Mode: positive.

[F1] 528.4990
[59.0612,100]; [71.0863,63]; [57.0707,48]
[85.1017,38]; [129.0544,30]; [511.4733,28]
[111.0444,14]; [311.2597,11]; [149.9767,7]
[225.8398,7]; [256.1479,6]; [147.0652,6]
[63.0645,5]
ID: Likely formula C32H62O4 ([M+NH4]+, ion C32H66NO4+). Class: Fatty Acyls. Estimated probability 0.89. tR 169 s.
Candidates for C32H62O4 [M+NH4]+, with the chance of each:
bis(11-methyldodecyl) hexanedioate, CC(C)CCCCCCCCCCOC(=O)CCCCC(=O)OCCCCCCCCCCC(C)C, p=16%
ditridecyl hexanedioate, CCCCCCCCCCCCCOC(=O)CCCCC(=O)OCCCCCCCCCCCCC, p=12%
not listed, p=72%
Peak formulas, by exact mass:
m/z 57.0707 C4H9+
m/z 71.0863 C5H11+
m/z 85.1017 C6H13+
m/z 111.0444 C6H7O2+
m/z 129.0544 C6H9O3+
m/z 147.0652 C6H11O4+
m/z 511.4733 C32H63O4+

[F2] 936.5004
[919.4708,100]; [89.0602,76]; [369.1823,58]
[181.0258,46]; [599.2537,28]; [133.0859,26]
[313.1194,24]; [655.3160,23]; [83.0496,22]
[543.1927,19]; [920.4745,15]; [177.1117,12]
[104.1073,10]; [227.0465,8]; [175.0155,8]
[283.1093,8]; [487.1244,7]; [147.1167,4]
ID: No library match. No formula scored well. Small ions: 133.0859 C6H13O3+, 104.1073 C5H14NO+, 89.0602 C4H9O2+, 83.0496 C5H7O+. Often a marker: 133.0859 (polyethylene glycol unit), 89.0602 (polyethylene glycol unit); isomers are possible. tR 215 s.

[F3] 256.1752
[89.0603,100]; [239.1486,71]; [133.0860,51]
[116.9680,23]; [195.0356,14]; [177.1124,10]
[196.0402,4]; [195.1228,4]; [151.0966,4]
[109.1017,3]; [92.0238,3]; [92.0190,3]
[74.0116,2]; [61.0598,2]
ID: [M+NH4]+ of C10H22O6, probably pentaethylene glycol, OCCOCCOCCOCCOCCO. Class: Organooxygen compounds. Estimated probability 0.89. tR 167 s.
Candidates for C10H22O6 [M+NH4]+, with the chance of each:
pentaethylene glycol, OCCOCCOCCOCCOCCO, p=89%
not listed, p=11%
Peak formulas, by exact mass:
m/z 89.0603 C4H9O2+ (*CCOCCO)
m/z 133.0860 C6H13O3+ (*CCOCCOCCO)
m/z 177.1124 C8H17O4+ (*CCOCCOCCOCCO)

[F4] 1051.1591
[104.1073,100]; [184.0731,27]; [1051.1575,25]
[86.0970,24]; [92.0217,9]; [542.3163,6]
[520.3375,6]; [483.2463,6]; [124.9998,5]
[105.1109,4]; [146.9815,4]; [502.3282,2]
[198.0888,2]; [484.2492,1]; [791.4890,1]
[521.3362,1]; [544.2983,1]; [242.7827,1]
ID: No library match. No formula scored well. Small ions: 104.1073 C5H14NO+, 86.0970 C5H12N+. Often a marker: 104.1073 (choline); isomers are possible. tR 202 s.

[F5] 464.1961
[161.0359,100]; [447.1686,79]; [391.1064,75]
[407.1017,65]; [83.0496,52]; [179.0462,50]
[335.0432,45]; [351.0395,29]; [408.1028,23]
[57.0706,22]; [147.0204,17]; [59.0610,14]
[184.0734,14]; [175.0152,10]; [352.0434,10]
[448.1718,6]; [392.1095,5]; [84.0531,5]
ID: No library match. No formula scored well. Small ions: 83.0496 C5H7O+, 59.0610 C2H7N2+. tR 177 s.

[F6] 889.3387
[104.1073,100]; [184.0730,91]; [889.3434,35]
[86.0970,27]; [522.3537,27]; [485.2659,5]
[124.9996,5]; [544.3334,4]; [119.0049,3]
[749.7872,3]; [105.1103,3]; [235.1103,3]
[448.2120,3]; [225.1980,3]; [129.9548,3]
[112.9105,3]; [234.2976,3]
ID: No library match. No formula scored well. Small ions: 104.1073 C5H14NO+, 86.0970 C5H12N+. Often a marker: 104.1073 (choline); isomers are possible. tR 248 s.

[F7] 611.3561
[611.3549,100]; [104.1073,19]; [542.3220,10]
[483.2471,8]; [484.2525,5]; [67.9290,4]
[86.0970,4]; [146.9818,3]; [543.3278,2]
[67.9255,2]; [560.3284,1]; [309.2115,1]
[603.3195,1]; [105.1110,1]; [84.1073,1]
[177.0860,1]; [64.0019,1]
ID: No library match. No formula scored well. Small ions: 104.1073 C5H14NO+, 86.0970 C5H12N+. Often a marker: 104.1073 (choline), 86.0970 (leucine or isoleucine immonium); isomers are possible. tR 200 s.

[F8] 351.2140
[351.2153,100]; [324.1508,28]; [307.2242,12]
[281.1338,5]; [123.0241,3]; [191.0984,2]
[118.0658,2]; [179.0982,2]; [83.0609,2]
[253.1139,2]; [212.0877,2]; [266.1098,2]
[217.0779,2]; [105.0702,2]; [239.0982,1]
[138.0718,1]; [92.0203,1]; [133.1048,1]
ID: Ion formula C18H32NaO5+; adduct and structure open. This ion alone may not settle the call. tR 177 s.

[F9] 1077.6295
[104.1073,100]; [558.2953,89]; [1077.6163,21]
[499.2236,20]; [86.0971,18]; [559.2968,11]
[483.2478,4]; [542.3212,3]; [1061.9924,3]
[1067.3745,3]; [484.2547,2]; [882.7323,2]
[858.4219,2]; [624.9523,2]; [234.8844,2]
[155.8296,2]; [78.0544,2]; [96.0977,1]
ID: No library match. No formula scored well. Small ions: 104.1073 C5H14NO+, 86.0971 C5H12N+. Often a marker: 104.1073 (choline), 86.0971 (leucine or isoleucine immonium); isomers are possible. tR 202 s.

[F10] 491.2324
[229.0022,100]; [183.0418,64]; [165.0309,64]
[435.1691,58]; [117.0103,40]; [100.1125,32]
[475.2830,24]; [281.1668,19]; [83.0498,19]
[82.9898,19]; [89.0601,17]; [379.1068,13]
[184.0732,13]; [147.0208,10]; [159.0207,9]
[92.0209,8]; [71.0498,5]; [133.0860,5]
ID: Likely formula C23H40O7P2 ([M+H]+, ion C23H41O7P2+). tR 227 s.

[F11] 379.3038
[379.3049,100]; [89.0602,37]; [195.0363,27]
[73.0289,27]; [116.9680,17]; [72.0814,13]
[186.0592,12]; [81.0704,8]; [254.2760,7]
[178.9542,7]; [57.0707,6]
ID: Best ion formula, uncertain: C23H40NO3+. What was isolated is the M+1 isotope of that ion. Estimated probability 0.81. tR 292 s.

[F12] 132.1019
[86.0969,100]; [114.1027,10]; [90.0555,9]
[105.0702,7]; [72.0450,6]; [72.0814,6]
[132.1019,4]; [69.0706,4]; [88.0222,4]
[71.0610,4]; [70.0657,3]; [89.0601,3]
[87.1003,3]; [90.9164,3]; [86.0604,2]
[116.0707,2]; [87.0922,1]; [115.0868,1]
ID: Tentatively Leucine, CC(C)CC(N)C(=O)O or a related isomer (C6H13NO2, [M+H]+). Class: Carboxylic acids and derivatives. Estimated probability 0.52. tR 157 s.
Candidates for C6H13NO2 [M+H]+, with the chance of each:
Leucine, CC(C)CC(N)C(=O)O, p=38%
Isoleucine, CCC(C)C(N)C(=O)O, p=9%
not listed, p=53%
Peak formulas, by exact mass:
m/z 69.0706 C5H9+
m/z 72.0450 C3H6NO+
m/z 72.0814 C4H10N+
m/z 86.0969 C5H12N+
m/z 90.0555 C3H8NO2+
m/z 132.1019 C6H14NO2+ precursor

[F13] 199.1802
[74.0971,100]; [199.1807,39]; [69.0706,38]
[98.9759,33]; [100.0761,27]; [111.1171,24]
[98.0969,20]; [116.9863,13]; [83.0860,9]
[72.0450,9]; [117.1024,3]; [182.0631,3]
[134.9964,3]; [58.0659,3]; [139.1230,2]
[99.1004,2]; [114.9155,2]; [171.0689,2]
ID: Likely formula C11H22N2O ([M+H]+, ion C11H23N2O+). Estimated probability 0.80. tR 216 s.
Candidates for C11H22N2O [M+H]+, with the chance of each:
3-cyclohexyl-1,1-diethylurea, CCN(CC)C(=O)NC1CCCCC1, p=18%
not listed, p=82%
Peak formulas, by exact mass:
m/z 69.0706 C5H9+
m/z 72.0450 C3H6NO+
m/z 74.0971 C4H12N+
m/z 83.0860 C6H11+
m/z 98.0969 C6H12N+
m/z 100.0761 C5H10NO+
m/z 111.1171 C8H15+
m/z 199.1807 C11H23N2O+ precursor

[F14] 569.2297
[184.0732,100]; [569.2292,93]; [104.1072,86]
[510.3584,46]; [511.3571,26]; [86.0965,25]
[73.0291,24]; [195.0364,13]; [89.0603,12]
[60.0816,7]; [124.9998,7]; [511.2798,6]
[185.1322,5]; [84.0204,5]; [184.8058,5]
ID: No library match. No formula scored well. Small ions: 104.1072 C5H14NO+, 89.0603 C4H9O2+, 86.0965 C5H12N+, 73.0291 C3H5O2+. Often a marker: 104.1072 (choline); isomers are possible. tR 265 s.

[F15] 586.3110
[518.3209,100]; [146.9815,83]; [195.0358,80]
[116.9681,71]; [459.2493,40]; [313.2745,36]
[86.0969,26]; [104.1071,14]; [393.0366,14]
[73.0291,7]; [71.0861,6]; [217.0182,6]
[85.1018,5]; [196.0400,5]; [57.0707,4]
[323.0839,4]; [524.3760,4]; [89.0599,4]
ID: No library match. No formula scored well. Small ions: 104.1071 C5H14NO+, 86.0969 C5H12N+, 85.1018 C6H13+, 73.0291 C3H5O2+, 71.0861 C5H11+. Often a marker: 86.0969 (leucine or isoleucine immonium); isomers are possible. tR 223 s.

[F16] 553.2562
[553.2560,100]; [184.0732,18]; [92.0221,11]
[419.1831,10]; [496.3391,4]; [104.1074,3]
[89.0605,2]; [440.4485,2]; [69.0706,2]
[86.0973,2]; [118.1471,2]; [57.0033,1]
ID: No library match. No formula scored well. Small ions: 104.1074 C5H14NO+, 69.0706 C5H9+. Often a marker: 104.1074 (choline); isomers are possible. tR 265 s.

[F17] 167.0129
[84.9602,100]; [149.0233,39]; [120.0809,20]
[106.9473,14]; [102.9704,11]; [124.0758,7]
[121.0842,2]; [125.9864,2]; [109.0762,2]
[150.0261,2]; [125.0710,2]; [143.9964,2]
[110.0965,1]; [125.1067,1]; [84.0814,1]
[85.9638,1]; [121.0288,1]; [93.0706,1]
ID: Reads as inorganic or metal-containing ion. Estimated probability 0.80. tR 153 s.

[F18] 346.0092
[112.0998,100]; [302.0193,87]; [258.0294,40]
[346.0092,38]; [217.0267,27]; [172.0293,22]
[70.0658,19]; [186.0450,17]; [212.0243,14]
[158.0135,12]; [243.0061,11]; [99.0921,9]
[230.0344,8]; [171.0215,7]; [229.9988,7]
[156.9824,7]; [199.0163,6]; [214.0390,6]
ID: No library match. No formula scored well. Losses from the precursor: CO2 to 302.0193. Small ions: 99.0921 C5H11N2+, 70.0658 C4H8N+. Often a marker: 70.0658 (proline immonium); isomers are possible. tR 195 s.

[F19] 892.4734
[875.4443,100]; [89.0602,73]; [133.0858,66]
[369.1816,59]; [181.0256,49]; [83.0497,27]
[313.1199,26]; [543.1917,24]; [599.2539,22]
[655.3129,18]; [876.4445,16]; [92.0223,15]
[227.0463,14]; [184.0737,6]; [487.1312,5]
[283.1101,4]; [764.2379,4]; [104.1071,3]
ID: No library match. No formula scored well. Small ions: 89.0602 C4H9O2+, 83.0497 C5H7O+. Often a marker: 89.0602 (polyethylene glycol unit); isomers are possible. tR 220 s.

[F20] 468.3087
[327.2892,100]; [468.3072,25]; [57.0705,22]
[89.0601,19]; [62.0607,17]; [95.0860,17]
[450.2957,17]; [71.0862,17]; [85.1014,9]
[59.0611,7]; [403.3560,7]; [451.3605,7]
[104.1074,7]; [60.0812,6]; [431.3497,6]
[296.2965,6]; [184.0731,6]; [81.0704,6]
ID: Ion formula C22H47NO7P+; adduct and structure open. tR 277 s.

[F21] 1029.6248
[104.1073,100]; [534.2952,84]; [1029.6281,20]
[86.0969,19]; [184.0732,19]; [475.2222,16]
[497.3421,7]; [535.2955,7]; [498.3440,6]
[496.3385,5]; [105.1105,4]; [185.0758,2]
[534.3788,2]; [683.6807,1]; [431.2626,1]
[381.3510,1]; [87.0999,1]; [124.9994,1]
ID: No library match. No formula scored well. Small ions: 104.1073 C5H14NO+, 86.0969 C5H12N+. Often a marker: 104.1073 (choline); isomers are possible. tR 233 s.

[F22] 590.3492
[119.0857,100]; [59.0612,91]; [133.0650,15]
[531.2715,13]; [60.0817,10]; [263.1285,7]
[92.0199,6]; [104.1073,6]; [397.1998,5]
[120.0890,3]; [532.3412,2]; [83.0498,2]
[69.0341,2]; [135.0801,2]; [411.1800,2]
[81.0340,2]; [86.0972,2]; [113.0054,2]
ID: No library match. No formula scored well. Small ions: 119.0857 C9H11+, 104.1073 C5H14NO+. tR 265 s.

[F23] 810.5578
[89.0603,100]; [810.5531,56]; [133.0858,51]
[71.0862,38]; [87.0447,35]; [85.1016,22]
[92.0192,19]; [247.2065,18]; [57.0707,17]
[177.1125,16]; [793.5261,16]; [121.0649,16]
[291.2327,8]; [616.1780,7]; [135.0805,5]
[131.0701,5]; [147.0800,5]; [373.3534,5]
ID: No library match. No formula scored well. Small ions: 135.0805 C9H11O+, 121.0649 C8H9O+, 89.0603 C4H9O2+, 87.0447 C4H7O2+, 85.1016 C6H13+, 71.0862 C5H11+. Often a marker: 89.0603 (polyethylene glycol unit); isomers are possible. tR 180 s.

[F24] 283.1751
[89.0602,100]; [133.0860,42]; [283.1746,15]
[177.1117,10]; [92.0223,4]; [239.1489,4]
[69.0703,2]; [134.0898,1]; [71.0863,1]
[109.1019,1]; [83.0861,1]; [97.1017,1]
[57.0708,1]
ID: [M+H]+ of C12H26O7, probably Hexaethylene glycol, OCCOCCOCCOCCOCCOCCO. Class: Organooxygen compounds. Estimated probability 0.82. tR 226 s.
Candidates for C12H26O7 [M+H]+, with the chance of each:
Hexaethylene glycol, OCCOCCOCCOCCOCCOCCO, p=82%
not listed, p=18%
Peak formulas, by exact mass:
m/z 89.0602 C4H9O2+ (*CCOCCO)
m/z 133.0860 C6H13O3+ (*CCOCCOCCO)
m/z 283.1746 C12H27O7+ precursor

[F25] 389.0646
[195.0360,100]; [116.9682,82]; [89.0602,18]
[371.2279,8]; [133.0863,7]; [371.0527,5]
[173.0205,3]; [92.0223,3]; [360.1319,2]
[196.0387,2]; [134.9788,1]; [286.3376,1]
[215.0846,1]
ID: Possibly a dimer of the ion at 195.0360. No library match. No formula scored well. Small ions: 133.0863 C6H13O3+, 89.0602 C4H9O2+. Often a marker: 89.0602 (polyethylene glycol unit); isomers are possible. tR 231 s.

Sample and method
Instrument: Q-Exactive MS
Study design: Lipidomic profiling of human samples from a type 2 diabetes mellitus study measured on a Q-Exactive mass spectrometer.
This injection: run type: pooled QC
Project: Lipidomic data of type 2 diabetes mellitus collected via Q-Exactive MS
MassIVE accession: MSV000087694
